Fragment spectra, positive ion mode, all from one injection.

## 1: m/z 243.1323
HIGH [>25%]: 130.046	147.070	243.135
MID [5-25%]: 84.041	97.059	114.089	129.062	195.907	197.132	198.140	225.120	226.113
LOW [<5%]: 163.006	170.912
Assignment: Composition C11H19N2O4+; not identified further. A better scan would help confirm this. Much of the strong signal is not assigned to this ion. Observed at 137 s.

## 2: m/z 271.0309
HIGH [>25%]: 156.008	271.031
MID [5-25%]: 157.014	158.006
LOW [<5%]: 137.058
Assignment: [M+H]+ of C9H10N4O2S2, probably sulfamethizole, Cc1nnc(NS(=O)(=O)c2ccc(N)cc2)s1. Confidence 0.74. Observed at 144 s.
Structure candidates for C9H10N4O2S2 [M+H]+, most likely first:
sulfamethizole, Cc1nnc(NS(=O)(=O)c2ccc(N)cc2)s1 (0.74)
not listed (0.26)

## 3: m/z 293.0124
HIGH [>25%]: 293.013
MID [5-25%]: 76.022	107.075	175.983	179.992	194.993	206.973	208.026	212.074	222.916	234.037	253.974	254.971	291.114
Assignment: Composition C9H10N4NaO2S2+; not identified further. Another ion of the same compound would help confirm this. Observed at 145 s.

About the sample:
Organism or sample type: Homo sapiens
Acquired on: maXis
Clinical group: healthy
Material: urine
Data set: DrugMetabolism
Accession: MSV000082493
